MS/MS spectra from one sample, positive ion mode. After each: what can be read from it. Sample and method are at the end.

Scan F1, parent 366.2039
{[57.0704, 84] "C4H9+";[71.0859, 95] "C5H11+";[72.0811, 14];[81.0700, 19] "C6H9+";[83.0857, 14];[85.0648, 15];[85.1013, 73] "C6H13+";[89.0598, 390];[95.0854, 48] "C7H11+";[97.1010, 12];[107.0702, 21] "C4H11O3+";[133.0861, 178];[135.1173, 15];[151.0966, 15];[177.1123, 16];[195.1230, 164];[348.2898, 42];[349.2949, 99];[366.2043, 999] "C21H29NNaO3+ (precursor)"}
What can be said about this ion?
Tentatively Piperolein B, O=C(CCCCCCC=Cc1ccc2c(c1)OCO2)N1CCCCC1 (C21H29NO3, [M+Na]+). Likely class: Benzodioxoles. This ion alone may not settle the call. tR 398 s.

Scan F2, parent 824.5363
{[57.0703, 120] "C4H9+";[59.0496, 47] "C3H7O+";[71.0859, 270] "C5H11+";[85.1013, 176] "C6H13+";[87.0442, 347] "C4H7O2+";[89.0598, 253] "C4H9O2+";[103.0390, 999] "C4H7O3+";[121.0647, 92] "C8H9O+";[131.0706, 94] "C6H11O3+";[133.0858, 181] "C6H13O3+";[147.0649, 88] "C6H11O4+";[147.0809, 75] "C10H11O+";[165.0911, 47] "C10H13O2+";[175.0965, 72] "C8H15O4+";[177.1113, 41] "C8H17O4+";[247.2056, 132] "C17H27O+";[291.2316, 169] "C19H31O2+";[447.3452, 58] "C28H47O4+"}
Which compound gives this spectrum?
Tentatively CCCCCCCCCc1ccc(OCCOCCOCCOCCOCCOCCOCCOCCOCCOCCOCCOCCOCC(=O)O)cc1 (C41H74O15, [M+NH4]+). Likely class: Phenol ethers. tR 405 s.
Ranked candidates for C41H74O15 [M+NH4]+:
0.64 CCCCCCCCCc1ccc(OCCOCCOCCOCCOCCOCCOCCOCCOCCOCCOCCOCCOCC(=O)O)cc1
0.06 CCC(C)CCC(CC)c1ccc(OCCOCCOCCOCCOCCOCCOCCOCCOCCOCCOCCOCCOCC(=O)O)cc1
0.03 CCCCCCCCc1ccc(OCCOCCOCCOCCOCCOCCOCCOCCOCCOCCOCCOCCOCC(=O)OC)cc1
0.27 something else

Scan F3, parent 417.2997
{[57.0704, 35];[69.0702, 68] "C5H9+";[81.0700, 81] "C6H9+";[83.0856, 71] "C6H11+";[95.0856, 81] "C7H11+";[97.1012, 47] "C7H13+";[109.1012, 53] "C8H13+";[123.1168, 36];[137.0598, 999] "C8H9O2+";[138.0631, 41];[149.0961, 48] "C10H13O+";[163.0754, 56] "C10H11O2+";[165.0911, 332] "C10H13O2+";[177.0910, 160] "C11H13O2+";[189.0909, 52] "C12H13O2+";[191.1067, 69] "C12H15O2+";[203.1067, 76] "C13H15O2+";[205.1226, 49] "C13H17O2+";[207.1016, 118] "C12H15O3+";[217.1224, 57] "C14H17O2+";[399.2849, 53]}
Best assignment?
Tentative composition C26H41O4+. tR 415 s.

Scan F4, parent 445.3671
{[69.0702, 53] "C5H9+";[81.0700, 103] "C6H9+";[95.0855, 81] "C7H11+";[149.0963, 835] "C10H13O+";[150.0995, 57];[151.0754, 61] "C9H11O2+";[165.0911, 999] "C10H13O2+";[166.0941, 74];[205.1224, 66] "C13H17O2+"}
Which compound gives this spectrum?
Ion C29H49O3+, likely [M+H]+ of C29H48O3; structure open. tR 419 s.
Ranked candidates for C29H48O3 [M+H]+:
0.06 Cc1c(C)c2c(c(C)c1O)CC(=O)C(C)(CCCC(C)CCCC(C)CCCC(C)C)O2
0.03 Cc1c(C)c2c(c(C)c1O)CCC(C)(CCCC(C)CCCC(C)CCCC(C)C=O)O2 (in silico)
0.03 Cc1c(C)c2c(c(C)c1O)CCC(C)(C(=O)CCC(C)CCCC(C)CCCC(C)C)O2 (in silico)
0.88 something else

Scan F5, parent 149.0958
{[65.0389, 15] "C5H5+ (C5H8O lost)";[67.9352, 12];[79.0544, 20] "C6H7+ (C4H6O lost)";[81.0698, 6];[86.0064, 8];[91.0541, 24] "C7H7+ (C3H6O lost)";[93.0335, 7] "C6H5O+ (C4H8 lost)";[93.0699, 117] "C7H9+ (C3H4O lost)";[95.0492, 6] "C6H7O+ (C4H6 lost)";[105.0336, 62] "C7H5O+ (C3H8 lost)";[105.0699, 53] "C8H9+ (C2H4O lost)";[107.0856, 14] "C8H11+ (C2H2O lost)";[111.0439, 8];[119.0856, 8] "C9H11+ (CH2O lost)";[121.0285, 70];[121.1012, 150] "C9H13+ (CO lost)";[122.0316, 5];[123.0802, 14] "C8H11O+ (C2H2 lost)";[126.9721, 13];[144.9825, 7];[149.0962, 999] "C10H13O+ (precursor)"}
Identity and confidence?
Ion C10H13O+, likely [M+H]+ of C10H12O; structure open. tR 400 s.
Ranked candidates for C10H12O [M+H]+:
0.11 Mesitaldehyde, Cc1cc(C)c(C=O)c(C)c1
0.03 Cuminaldehyde, CC(C)c1ccc(C=O)cc1
0.03 2,4,5-trimethylbenzaldehyde, Cc1cc(C)c(C=O)cc1C
0.83 something else

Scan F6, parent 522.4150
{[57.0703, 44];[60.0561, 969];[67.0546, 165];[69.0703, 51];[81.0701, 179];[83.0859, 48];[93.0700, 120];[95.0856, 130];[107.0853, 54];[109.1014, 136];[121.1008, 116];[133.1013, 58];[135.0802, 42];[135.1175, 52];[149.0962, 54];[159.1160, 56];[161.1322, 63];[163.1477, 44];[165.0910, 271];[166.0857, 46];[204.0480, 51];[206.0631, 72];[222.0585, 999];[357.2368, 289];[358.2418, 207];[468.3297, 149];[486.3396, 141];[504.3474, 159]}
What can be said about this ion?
Low-mass fragments fit 161.1322 C12H17+, 159.1160 C12H15+, 149.0962 C10H13O+, 135.1175 C10H15+, 133.1013 C10H13+, 121.1008 C9H13+, 109.1014 C8H13+, 107.0853 C8H11+, 95.0856 C7H11+, 93.0700 C7H9+, 81.0701 C6H9+, 69.0703 C5H9+, 67.0546 C5H7+. No formula scored well. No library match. tR 413 s.

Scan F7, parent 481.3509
{[55.0547, 260] "C4H7+";[67.0546, 494] "C5H7+";[69.0703, 290] "C5H9+";[81.0701, 565] "C6H9+";[83.0492, 224] "C5H7O+";[93.0698, 425] "C7H9+";[95.0855, 465] "C7H11+";[101.0597, 579] "C5H9O2+";[107.0854, 306] "C8H11+";[109.1013, 290] "C8H13+";[111.0441, 404] "C6H7O2+";[119.0856, 287] "C9H11+";[121.1013, 463] "C9H13+";[129.0545, 413] "C6H9O3+";[131.0857, 259] "C10H11+";[133.1013, 229] "C10H13+";[135.0803, 254] "C9H11O+";[135.1169, 235] "C10H15+";[145.1012, 225] "C11H13+";[149.0964, 228] "C10H13O+";[149.1324, 210] "C11H17+";[161.1322, 230] "C12H17+";[163.1481, 354] "C12H19+";[187.1482, 223] "C14H19+";[205.1586, 292] "C14H21O+";[223.1687, 339] "C14H23O2+";[345.2381, 999];[445.3307, 237] "C28H45O4+ (2 H2O lost)"}
What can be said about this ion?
Tentative composition C28H49O6+. This ion alone may not settle the call. tR 415 s.

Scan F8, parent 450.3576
{[81.0701, 76] "C6H9+";[95.0855, 66] "C7H11+";[97.1012, 35];[107.0854, 62] "C8H11+";[109.1012, 76] "C8H13+";[119.0855, 46] "C9H11+";[121.1011, 50] "C9H13+";[133.1010, 51] "C10H13+";[135.1168, 48] "C10H15+";[145.1011, 54] "C11H13+";[147.1168, 53] "C11H15+";[151.0755, 149] "C9H11O2+";[159.1170, 60] "C12H15+";[161.1324, 48] "C12H17+";[191.1062, 42] "C12H15O2+";[199.1483, 35];[201.1634, 36];[213.1636, 43] "C16H21+";[227.1797, 44] "C17H23+";[241.1953, 54] "C18H25+";[253.1947, 52];[255.2102, 41];[271.2052, 120];[379.3002, 134] "C27H39O+ (H9NO3 lost)";[397.3103, 999] "C27H41O2+ (2 H2O + NH3 lost)";[398.3135, 146];[415.3210, 186] "C27H43O3+ (H2O + NH3 lost)";[450.3587, 71] "C27H48NO4+ (precursor)"}
Which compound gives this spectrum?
Ion C27H48NO4+, likely [M+NH4]+ of C27H44O4; structure open. tR 406 s.
Ranked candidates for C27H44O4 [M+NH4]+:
0.17 3beta,7alpha-Dihydroxy-5-cholestenoate, CC(CCCC(C)C1CCC2C3C(O)C=C4CC(O)CCC4(C)C3CCC12C)C(=O)O
0.03 CC(CCCC(C)C1CCC2C3=CCC4CC(O)CCC4(C)C3CC(O)C21C)C(=O)O (in silico)
0.80 something else

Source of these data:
Sample origin: Homo sapiens
MS platform: Q Exactive
Run details: method: C18 RP UHPLC positive, Q Exactive; treatment: stored dry (no buffer); material: stool
Study: Neurogerm Core buffer-stored samples.
Accession: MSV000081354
